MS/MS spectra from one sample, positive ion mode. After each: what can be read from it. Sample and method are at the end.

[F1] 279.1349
(136.076 999) "C8H10NO+"; (116.071 290) "C5H10NO2+"; (91.054 252) "C7H7+"; (119.050 140) "C8H7O+"; (120.082 133) "C8H10N+"; (84.081 121) "C5H10N+"; (110.071 104); (137.077 101); (279.136 83) "C14H19N2O4+ (precursor)"; (163.085 75); (156.081 70) "C11H10N+"; (186.094 67); (129.103 66) "C6H13N2O+"; (70.065 59) "C4H8N+"; (147.045 56) "C9H7O2+"; (188.073 55); (233.130 53) "C13H17N2O2+ (loss of CH2O2)"; (277.122 50); (144.080 50); (193.099 50) "C10H13N2O2+ (loss of C4H6O2)"; (179.082 50) "C9H11N2O2+"; (261.123 46) "C14H17N2O3+ (loss of H2O)"; (263.143 46); (162.081 45); (181.097 42) "C9H13N2O2+ (loss of C5H6O2)"; (120.045 40) "C7H6NO+"; (160.078 40); (168.082 39)
Interpretation: [M+H]+ of C14H18N2O4; probably tyrosyl-proline, NC(Cc1ccc(O)cc1)C(=O)N1CCCC1C(=O)O or a near isomer. Estimated probability 0.89. Retention time: 3.3 min.
Candidates for C14H18N2O4 [M+H]+, with the chance of each: tyrosyl-proline, NC(Cc1ccc(O)cc1)C(=O)N1CCCC1C(=O)O: 0.89 | none of these: 0.11

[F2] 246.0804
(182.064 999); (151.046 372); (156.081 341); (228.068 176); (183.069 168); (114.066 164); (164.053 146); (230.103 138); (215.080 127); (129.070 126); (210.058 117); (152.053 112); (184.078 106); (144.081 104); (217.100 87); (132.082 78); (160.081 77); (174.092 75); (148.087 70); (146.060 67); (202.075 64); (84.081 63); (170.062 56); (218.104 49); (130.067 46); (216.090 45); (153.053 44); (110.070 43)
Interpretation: Losses from the precursor: 2 H2O to 210.058, CH2O2 + H2O to 182.064. By mass alone: 156.081 C11H10N+, 144.081 C10H10N+, 132.082 C9H10N+, 129.070 C10H9+, 84.081 C5H10N+. No formula scored well. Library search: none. Retention time: 3.4 min.

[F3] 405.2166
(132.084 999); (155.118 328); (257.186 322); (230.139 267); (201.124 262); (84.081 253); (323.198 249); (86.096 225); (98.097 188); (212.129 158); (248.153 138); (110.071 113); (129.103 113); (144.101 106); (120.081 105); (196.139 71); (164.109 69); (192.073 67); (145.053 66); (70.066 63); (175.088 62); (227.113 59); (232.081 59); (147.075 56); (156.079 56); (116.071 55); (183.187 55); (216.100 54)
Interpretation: By mass alone: 129.103 C6H13N2O+, 120.081 C8H10N+, 116.071 C5H10NO2+, 98.097 C6H12N+, 86.096 C5H12N+, 84.081 C5H10N+, 70.066 C4H8N+. No formula scored well. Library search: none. Retention time: 3.7 min.

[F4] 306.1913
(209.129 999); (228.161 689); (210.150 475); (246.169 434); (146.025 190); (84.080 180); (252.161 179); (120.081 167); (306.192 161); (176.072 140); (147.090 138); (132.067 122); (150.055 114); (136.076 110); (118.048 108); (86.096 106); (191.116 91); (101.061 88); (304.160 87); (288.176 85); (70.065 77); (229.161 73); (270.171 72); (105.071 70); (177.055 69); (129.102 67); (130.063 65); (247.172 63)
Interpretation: Losses from the precursor: 3 H2O to 252.161, C2H4O2 to 246.169. By mass alone: 132.067 C5H10NO3+, 105.071 C8H9+, 101.061 C5H9O2+, 86.096 C5H12N+, 70.065 C4H8N+. No formula scored well. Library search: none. Retention time: 3.7 min.

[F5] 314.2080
(172.109 999) "C7H14N3O2+"; (314.208 947) "C15H28N3O4+ (precursor)"; (84.055 126) "C3H6N3+"; (154.097 97) "C7H12N3O+"; (86.096 88) "C5H12N+"; (188.070 75); (173.113 73); (269.143 55); (226.156 44) "C11H20N3O2+ (loss of C4H8O2)"; (184.060 41) "C8H10NO4+"; (249.071 37); (105.072 37); (116.071 34); (144.080 33); (130.085 31); (157.138 29); (138.054 28); (251.180 28); (128.071 28); (126.056 27); (155.083 27); (146.060 26); (71.049 26); (145.102 26); (70.065 25); (156.081 24); (170.060 24); (136.090 24)
Interpretation: Likely formula C15H27N3O4 ([M+H]+, ion C15H28N3O4+). Estimated probability 0.78. Retention time: 4.0 min.
Candidates for C15H27N3O4 [M+H]+, with the chance of each: CC(C)=CCCC(C(=O)O)C1CN(CC(O)CCO)C(=N)N1: 0.54 | none of these: 0.46

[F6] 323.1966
(180.103 999) "C10H14NO2+"; (108.081 738) "C7H10N+"; (168.103 432) "C9H14NO2+"; (138.092 247) "C8H12NO+"; (245.167 202) "C15H21N2O+ (loss of C2H6O3)"; (166.087 191) "C9H12NO2+"; (156.101 130) "C8H14NO2+"; (181.106 116); (109.086 106); (105.067 85); (123.045 85) "C7H7O2+"; (283.169 82); (247.148 78); (124.078 76); (120.081 75) "C8H10N+"; (160.076 70) "C10H10NO+"; (168.076 68); (84.081 63) "C5H10N+"; (150.094 63); (93.072 62); (107.086 61) "C8H11+"; (217.174 61); (162.091 60) "C10H12NO+"; (321.167 59); (208.096 59) "C11H14NO3+"; (167.095 57); (95.083 57); (119.087 57)
Interpretation: Ion formula probably C17H27N2O4+. Estimated probability 0.64. Retention time: 4.5 min.

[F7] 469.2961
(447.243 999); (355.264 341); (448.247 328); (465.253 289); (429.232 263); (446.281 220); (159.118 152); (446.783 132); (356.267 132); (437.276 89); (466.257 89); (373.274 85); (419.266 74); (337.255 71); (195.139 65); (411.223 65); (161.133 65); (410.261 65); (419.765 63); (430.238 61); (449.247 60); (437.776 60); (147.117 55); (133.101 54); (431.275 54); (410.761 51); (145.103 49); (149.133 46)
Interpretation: By mass alone: 161.133 C12H17+, 159.118 C12H15+, 147.117 C11H15+, 133.101 C10H13+. No formula scored well. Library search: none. Retention time: 5.6 min.

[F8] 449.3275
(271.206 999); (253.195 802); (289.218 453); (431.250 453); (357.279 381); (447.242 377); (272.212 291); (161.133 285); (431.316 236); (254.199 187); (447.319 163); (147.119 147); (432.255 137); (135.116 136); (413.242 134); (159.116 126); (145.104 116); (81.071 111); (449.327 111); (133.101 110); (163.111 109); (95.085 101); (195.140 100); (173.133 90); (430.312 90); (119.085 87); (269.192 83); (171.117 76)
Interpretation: The ion is C27H45O5+. Retention time: 6.2 min.

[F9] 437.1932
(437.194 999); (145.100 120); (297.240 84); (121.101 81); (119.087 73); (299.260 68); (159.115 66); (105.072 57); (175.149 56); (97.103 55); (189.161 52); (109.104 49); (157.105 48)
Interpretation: Ion formula probably C24H30NaO6+. Retention time: 6.5 min.

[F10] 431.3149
(271.206 999) "C19H27O+"; (253.196 778) "C19H25+"; (273.221 551) "C19H29O+"; (255.211 436) "C19H27+"; (254.195 197); (159.118 189) "C12H15+"; (157.103 176) "C12H13+"; (272.210 174); (121.103 146); (161.131 135); (147.118 121) "C11H15+"; (413.303 119) "C27H41O3+ (loss of H2O)"; (119.087 115); (428.324 111); (175.115 105); (145.101 103) "C11H13+"; (355.265 100) "C24H35O2+ (loss of C3H8O2)"; (133.101 84) "C10H13+"; (213.163 82) "C16H21+"; (173.134 72) "C13H17+"; (163.113 70) "C11H15O+"; (357.286 69); (135.116 67) "C10H15+"; (113.060 64) "C6H9O2+"; (131.086 62) "C10H11+"; (256.209 61); (429.363 61); (201.159 59)
Interpretation: Likely formula C27H42O4 ([M+H]+, ion C27H43O4+). Class: Steroids and steroid derivatives. Estimated probability 0.84. Retention time: 7.2 min.
Candidates for C27H42O4 [M+H]+, with the chance of each: Isonarthogenin, CC1C2C(CC3C4CC=C5CC(O)CCC5(C)C4CCC32C)OC12CCC(CO)CO2: 0.05 | CC1C2C(CC3C4CCC5CC(O)CCC5(C)C4C=CC32C)OC12CCC(C)(O)CO2: 0.05 | CC(C=O)CCC1(O)OC2CC3C4CC=C5CC(O)CCC5(C)C4CCC3(C)C2C1C: 0.04 | Nuatigenin, CC1C2C(CC3C4CC=C5CC(O)CCC5(C)C4CCC32C)OC12CCC(C)(CO)O2: 0.03 | CC(CCC1OC2CC3C4CC=C5CC(O)CCC5(C)C4CCC3(C)C2C1C)C(=O)O: 0.03 | none of these: 0.80

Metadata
Species: Rattus norvegicus
Acquired on: impact
Preparation in this study: Cecal contents weighed and extracted with added solvent in deep-well plate; C18 reversed-phase UHPLC, Bruker maXis Impact, positive mode LC-MS/MS.
Run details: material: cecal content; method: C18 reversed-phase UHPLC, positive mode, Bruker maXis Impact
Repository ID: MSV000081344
